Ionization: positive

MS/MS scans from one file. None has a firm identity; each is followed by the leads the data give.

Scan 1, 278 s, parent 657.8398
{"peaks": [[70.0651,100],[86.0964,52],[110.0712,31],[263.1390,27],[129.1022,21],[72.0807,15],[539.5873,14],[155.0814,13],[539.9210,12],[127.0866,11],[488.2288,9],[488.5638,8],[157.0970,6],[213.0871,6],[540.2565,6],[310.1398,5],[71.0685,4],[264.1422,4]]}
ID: Fragments with one fitting formula: 157.0970 C7H13N2O2+, 155.0814 C7H11N2O2+, 129.1022 C6H13N2O+, 127.0866 C6H11N2O+, 110.0712 C5H8N3+, 86.0964 C5H12N+, 72.0807 C4H10N+, 70.0651 C4H8N+. Often a marker: 110.0712 (histidine immonium), 86.0964 (leucine or isoleucine immonium), 70.0651 (proline immonium); isomers are possible. Formula: undetermined. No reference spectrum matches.

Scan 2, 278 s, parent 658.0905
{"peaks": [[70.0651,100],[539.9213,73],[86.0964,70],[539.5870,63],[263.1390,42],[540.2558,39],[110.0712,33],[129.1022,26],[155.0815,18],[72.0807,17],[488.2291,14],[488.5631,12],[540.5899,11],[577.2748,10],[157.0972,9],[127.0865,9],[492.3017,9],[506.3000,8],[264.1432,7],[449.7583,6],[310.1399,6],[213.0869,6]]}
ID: Fragments with one fitting formula: 157.0972 C7H13N2O2+, 155.0815 C7H11N2O2+, 129.1022 C6H13N2O+, 127.0865 C6H11N2O+, 110.0712 C5H8N3+, 86.0964 C5H12N+, 72.0807 C4H10N+, 70.0651 C4H8N+. Often a marker: 110.0712 (histidine immonium), 86.0964 (leucine or isoleucine immonium), 70.0651 (proline immonium); isomers are possible. Formula: undetermined. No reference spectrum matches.

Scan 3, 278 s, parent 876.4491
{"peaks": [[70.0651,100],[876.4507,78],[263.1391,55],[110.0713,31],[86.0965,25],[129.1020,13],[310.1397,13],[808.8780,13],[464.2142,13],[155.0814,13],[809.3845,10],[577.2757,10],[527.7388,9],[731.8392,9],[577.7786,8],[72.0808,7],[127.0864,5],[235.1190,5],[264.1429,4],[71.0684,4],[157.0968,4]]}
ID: Fragments with one fitting formula: 155.0814 C7H11N2O2+, 129.1020 C6H13N2O+, 127.0864 C6H11N2O+, 110.0713 C5H8N3+, 86.0965 C5H12N+, 72.0808 C4H10N+, 70.0651 C4H8N+. Often a marker: 110.0713 (histidine immonium), 86.0965 (leucine or isoleucine immonium), 70.0651 (proline immonium); isomers are possible. Formula: undetermined. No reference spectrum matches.

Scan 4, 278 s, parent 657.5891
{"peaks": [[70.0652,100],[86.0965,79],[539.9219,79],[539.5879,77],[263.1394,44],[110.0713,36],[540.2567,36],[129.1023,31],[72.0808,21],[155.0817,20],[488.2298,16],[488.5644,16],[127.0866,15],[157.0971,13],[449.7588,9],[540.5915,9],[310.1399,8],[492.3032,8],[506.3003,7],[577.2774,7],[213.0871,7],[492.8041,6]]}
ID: Fragments with one fitting formula: 157.0971 C7H13N2O2+, 155.0817 C7H11N2O2+, 129.1023 C6H13N2O+, 127.0866 C6H11N2O+, 110.0713 C5H8N3+, 86.0965 C5H12N+, 72.0808 C4H10N+, 70.0652 C4H8N+. Often a marker: 110.0713 (histidine immonium), 86.0965 (leucine or isoleucine immonium), 70.0652 (proline immonium); isomers are possible. Formula: undetermined. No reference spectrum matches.

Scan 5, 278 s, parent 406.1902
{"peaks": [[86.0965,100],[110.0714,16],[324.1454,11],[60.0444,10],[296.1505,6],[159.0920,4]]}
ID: Fragments with one fitting formula: 110.0714 C5H8N3+, 86.0965 C5H12N+, 60.0444 C2H6NO+. Often a marker: 110.0714 (histidine immonium), 86.0965 (leucine or isoleucine immonium); isomers are possible. Formula candidates: C19H28N5O3S+ (score 0.27, explains 61%). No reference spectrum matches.

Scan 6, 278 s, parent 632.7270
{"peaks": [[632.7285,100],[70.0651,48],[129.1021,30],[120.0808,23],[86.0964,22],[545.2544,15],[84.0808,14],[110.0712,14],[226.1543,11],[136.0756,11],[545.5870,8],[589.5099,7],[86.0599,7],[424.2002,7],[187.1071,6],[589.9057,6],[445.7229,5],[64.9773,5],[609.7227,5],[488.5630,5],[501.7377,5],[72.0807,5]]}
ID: Fragments with one fitting formula: 136.0756 C8H10NO+, 129.1021 C6H13N2O+, 120.0808 C8H10N+, 110.0712 C5H8N3+, 86.0964 C5H12N+, 86.0599 C4H8NO+, 84.0808 C5H10N+, 72.0807 C4H10N+, 70.0651 C4H8N+. Often a marker: 136.0756 (tyrosine immonium), 120.0808 (phenylalanine immonium), 110.0712 (histidine immonium); isomers are possible. Formula: undetermined. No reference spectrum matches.

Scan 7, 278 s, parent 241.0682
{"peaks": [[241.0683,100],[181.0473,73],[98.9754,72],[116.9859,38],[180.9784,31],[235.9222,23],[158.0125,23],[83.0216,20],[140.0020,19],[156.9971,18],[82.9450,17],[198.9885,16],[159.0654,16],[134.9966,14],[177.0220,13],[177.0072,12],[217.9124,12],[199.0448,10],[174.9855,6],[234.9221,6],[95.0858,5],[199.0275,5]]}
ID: [M+Na]+ of C9H14O6; best candidate, uncertain: triacetin, CC(=O)OCC(COC(C)=O)OC(C)=O. Much of the strong signal is not assigned to this ion.

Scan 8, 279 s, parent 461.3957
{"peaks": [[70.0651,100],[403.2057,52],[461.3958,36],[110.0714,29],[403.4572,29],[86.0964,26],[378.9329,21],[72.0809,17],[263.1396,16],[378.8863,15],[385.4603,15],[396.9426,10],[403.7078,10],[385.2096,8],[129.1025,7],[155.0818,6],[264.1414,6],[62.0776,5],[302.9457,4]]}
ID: Fragments with one fitting formula: 155.0818 C7H11N2O2+, 129.1025 C6H13N2O+, 110.0714 C5H8N3+, 86.0964 C5H12N+, 72.0809 C4H10N+, 70.0651 C4H8N+. Often a marker: 110.0714 (histidine immonium), 86.0964 (leucine or isoleucine immonium), 70.0651 (proline immonium); isomers are possible. Formula: undetermined. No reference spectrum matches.

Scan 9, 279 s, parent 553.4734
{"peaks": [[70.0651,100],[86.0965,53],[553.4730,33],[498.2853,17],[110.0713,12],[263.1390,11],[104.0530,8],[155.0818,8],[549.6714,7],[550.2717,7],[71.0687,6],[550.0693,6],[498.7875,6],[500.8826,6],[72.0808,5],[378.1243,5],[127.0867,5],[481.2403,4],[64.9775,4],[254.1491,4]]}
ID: Fragments with one fitting formula: 155.0818 C7H11N2O2+, 110.0713 C5H8N3+, 86.0965 C5H12N+, 72.0808 C4H10N+, 70.0651 C4H8N+. Often a marker: 86.0965 (leucine or isoleucine immonium), 70.0651 (proline immonium); isomers are possible. Formula: undetermined. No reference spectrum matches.

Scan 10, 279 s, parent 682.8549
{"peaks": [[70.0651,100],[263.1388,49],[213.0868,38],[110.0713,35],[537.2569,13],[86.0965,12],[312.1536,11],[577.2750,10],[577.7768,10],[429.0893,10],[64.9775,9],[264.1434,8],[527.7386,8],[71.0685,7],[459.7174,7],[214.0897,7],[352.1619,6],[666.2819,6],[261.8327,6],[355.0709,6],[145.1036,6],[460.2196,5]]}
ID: Fragments with one fitting formula: 110.0713 C5H8N3+, 86.0965 C5H12N+, 70.0651 C4H8N+. Often a marker: 110.0713 (histidine immonium), 70.0651 (proline immonium); isomers are possible. Formula: undetermined. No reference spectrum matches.

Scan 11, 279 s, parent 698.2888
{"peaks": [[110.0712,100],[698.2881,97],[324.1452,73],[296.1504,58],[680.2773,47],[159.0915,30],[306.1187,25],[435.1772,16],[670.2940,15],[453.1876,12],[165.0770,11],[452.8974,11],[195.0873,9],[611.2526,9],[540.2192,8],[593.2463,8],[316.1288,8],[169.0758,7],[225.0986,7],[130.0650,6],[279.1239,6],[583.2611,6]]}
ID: Ion C31H40N9O10+, likely [M+H]+ of C31H39N9O10; structure open. Class: Polypeptides. Confidence 0.72.
Peak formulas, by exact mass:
110.0712: C5H8N3+
130.0650: C9H8N+
159.0915: C10H11N2+
165.0770: C7H9N4O+
169.0758: C11H9N2+
225.0986: C9H13N4O3+
279.1239: C16H15N4O+
306.1187: C12H20NO8+
316.1288: C16H18N3O4+
540.2192: C25H30N7O7+
583.2611: C27H35N8O7+
593.2463: C28H33N8O7+
670.2940: C30H40N9O9+
680.2773: C31H38N9O9+
698.2881: precursor

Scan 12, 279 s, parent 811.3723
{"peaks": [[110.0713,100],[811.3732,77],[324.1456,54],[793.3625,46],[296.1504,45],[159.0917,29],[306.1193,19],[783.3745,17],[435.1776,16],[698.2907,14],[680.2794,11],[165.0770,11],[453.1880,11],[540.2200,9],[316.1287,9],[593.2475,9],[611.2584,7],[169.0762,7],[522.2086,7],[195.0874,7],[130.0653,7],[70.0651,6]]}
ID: Ion C37H51N10O11+, likely [M+H]+ of C37H50N10O11; structure open. Confidence 0.80.
Peak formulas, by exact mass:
70.0651: C4H8N+
110.0713: C5H8N3+
130.0653: C9H8N+
159.0917: C10H11N2+
165.0770: C7H9N4O+
169.0762: C11H9N2+
316.1287: C16H18N3O4+
324.1456: C17H18N5O2+
611.2584: C28H35N8O8+
680.2794: C31H38N9O9+
698.2907: C31H40N9O10+
793.3625: C37H49N10O10+
811.3732: precursor

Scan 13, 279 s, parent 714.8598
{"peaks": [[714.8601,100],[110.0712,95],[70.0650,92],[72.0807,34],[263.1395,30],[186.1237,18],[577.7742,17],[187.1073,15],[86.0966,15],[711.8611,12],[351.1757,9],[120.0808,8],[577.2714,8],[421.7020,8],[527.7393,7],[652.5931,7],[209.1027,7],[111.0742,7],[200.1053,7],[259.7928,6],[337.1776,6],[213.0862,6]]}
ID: Fragments with one fitting formula: 120.0808 C8H10N+, 110.0712 C5H8N3+, 86.0966 C5H12N+, 72.0807 C4H10N+, 70.0650 C4H8N+. Often a marker: 110.0712 (histidine immonium), 86.0966 (leucine or isoleucine immonium), 70.0650 (proline immonium); isomers are possible. Formula: undetermined. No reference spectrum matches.

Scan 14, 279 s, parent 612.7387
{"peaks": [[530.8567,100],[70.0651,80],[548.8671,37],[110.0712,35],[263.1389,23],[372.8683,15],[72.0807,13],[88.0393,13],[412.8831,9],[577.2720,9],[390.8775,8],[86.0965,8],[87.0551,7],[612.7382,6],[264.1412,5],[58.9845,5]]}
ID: Fragments with one fitting formula: 110.0712 C5H8N3+, 88.0393 C3H6NO2+, 87.0551 C3H7N2O+, 86.0965 C5H12N+, 72.0807 C4H10N+, 70.0651 C4H8N+. Often a marker: 110.0712 (histidine immonium), 70.0651 (proline immonium); isomers are possible. Formula: undetermined. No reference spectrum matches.

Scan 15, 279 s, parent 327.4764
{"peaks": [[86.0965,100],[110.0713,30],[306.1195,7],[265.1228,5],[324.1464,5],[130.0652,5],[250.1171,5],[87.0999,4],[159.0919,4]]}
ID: Fragments with one fitting formula: 110.0713 C5H8N3+, 86.0965 C5H12N+. Often a marker: 110.0713 (histidine immonium), 86.0965 (leucine or isoleucine immonium); isomers are possible. Formula: undetermined. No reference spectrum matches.

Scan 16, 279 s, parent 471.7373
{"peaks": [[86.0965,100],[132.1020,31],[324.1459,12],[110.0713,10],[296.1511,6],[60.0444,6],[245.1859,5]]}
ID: Fragments with one fitting formula: 132.1020 C6H14NO2+, 110.0713 C5H8N3+, 86.0965 C5H12N+, 60.0444 C2H6NO+. Often a marker: 86.0965 (leucine or isoleucine immonium); isomers are possible. Formula: undetermined. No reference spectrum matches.

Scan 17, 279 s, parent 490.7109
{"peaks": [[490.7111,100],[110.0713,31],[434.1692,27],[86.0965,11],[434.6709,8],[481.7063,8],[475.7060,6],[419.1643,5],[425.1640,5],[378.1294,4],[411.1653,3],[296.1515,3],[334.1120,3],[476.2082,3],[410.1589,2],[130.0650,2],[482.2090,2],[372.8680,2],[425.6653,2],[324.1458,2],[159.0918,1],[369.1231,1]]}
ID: Fragments with one fitting formula: 130.0650 C9H8N+, 110.0713 C5H8N3+, 86.0965 C5H12N+. Often a marker: 110.0713 (histidine immonium), 86.0965 (leucine or isoleucine immonium); isomers are possible. Formula: undetermined. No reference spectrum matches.

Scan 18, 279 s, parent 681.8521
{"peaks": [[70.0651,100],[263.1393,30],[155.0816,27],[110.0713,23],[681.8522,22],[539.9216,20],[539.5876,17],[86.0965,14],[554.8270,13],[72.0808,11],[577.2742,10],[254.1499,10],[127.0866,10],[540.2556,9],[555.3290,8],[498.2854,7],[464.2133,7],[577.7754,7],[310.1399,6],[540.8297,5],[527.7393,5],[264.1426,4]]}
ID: Fragments with one fitting formula: 155.0816 C7H11N2O2+, 127.0866 C6H11N2O+, 110.0713 C5H8N3+, 86.0965 C5H12N+, 72.0808 C4H10N+, 70.0651 C4H8N+. Often a marker: 110.0713 (histidine immonium), 70.0651 (proline immonium); isomers are possible. Formula: undetermined. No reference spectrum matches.

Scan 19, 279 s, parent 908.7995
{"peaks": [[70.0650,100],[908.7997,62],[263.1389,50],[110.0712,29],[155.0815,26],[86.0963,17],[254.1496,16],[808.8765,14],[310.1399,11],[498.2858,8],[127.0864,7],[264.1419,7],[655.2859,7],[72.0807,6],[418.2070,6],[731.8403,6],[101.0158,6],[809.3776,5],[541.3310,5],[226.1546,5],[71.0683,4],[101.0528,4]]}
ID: Fragments with one fitting formula: 155.0815 C7H11N2O2+, 127.0864 C6H11N2O+, 110.0712 C5H8N3+, 86.0963 C5H12N+, 72.0807 C4H10N+, 70.0650 C4H8N+. Often a marker: 110.0712 (histidine immonium), 86.0963 (leucine or isoleucine immonium), 70.0650 (proline immonium); isomers are possible. Formula: undetermined. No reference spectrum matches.

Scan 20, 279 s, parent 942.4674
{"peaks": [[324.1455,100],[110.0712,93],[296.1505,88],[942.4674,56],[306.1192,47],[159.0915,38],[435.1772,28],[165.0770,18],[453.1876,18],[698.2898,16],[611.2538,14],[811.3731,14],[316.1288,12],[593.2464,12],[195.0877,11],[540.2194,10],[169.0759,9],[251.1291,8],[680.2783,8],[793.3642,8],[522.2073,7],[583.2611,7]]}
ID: [M+H]+ of C43H63N11O13; a weak lead is CC(C)CC(NC(=O)C(CC(C)C)NC(=O)C(CO)NC(=O)C(C)NC(=O)C(CO)NC(=O)C(CCC(=O)O)NC(=O)C(Cc1c[nH]c2ccccc12)NC(=O)C(N)Cc1cnc[nH]1)C(=O)O or something close to it. Confidence 0.64.
Peak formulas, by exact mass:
110.0712: C5H8N3+
159.0915: C10H11N2+
165.0770: C7H9N4O+
169.0759: C11H9N2+
195.0877: C8H11N4O2+
251.1291: C15H15N4+
296.1505: C16H18N5O+
316.1288: C16H18N3O4+
324.1455: C17H18N5O2+
611.2538: C23H35N10O10+
698.2898: C31H40N9O10+
811.3731: C37H51N10O11+
942.4674: precursor
Possible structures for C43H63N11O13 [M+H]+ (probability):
CC(C)CC(NC(=O)C(CC(C)C)NC(=O)C(CO)NC(=O)C(C)NC(=O)C(CO)NC(=O)C(CCC(=O)O)NC(=O)C(Cc1c[nH]c2ccccc12)NC(=O)C(N)Cc1cnc[nH]1)C(=O)O, p=0.64
something else, p=0.36

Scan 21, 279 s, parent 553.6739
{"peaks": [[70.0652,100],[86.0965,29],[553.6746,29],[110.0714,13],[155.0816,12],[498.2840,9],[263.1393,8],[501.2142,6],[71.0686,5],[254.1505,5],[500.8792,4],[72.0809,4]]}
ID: Fragments with one fitting formula: 155.0816 C7H11N2O2+, 110.0714 C5H8N3+, 86.0965 C5H12N+, 70.0652 C4H8N+. Often a marker: 86.0965 (leucine or isoleucine immonium), 70.0652 (proline immonium); isomers are possible. Formula: undetermined. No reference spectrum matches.

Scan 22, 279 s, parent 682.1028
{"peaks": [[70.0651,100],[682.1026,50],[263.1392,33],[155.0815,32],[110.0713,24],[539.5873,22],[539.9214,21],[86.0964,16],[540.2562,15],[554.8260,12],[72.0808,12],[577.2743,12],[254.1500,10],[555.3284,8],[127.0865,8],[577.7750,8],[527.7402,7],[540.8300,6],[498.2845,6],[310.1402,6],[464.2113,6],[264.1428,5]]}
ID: Fragments with one fitting formula: 155.0815 C7H11N2O2+, 127.0865 C6H11N2O+, 110.0713 C5H8N3+, 86.0964 C5H12N+, 72.0808 C4H10N+, 70.0651 C4H8N+. Often a marker: 110.0713 (histidine immonium), 86.0964 (leucine or isoleucine immonium), 70.0651 (proline immonium); isomers are possible. Formula: undetermined. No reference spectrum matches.
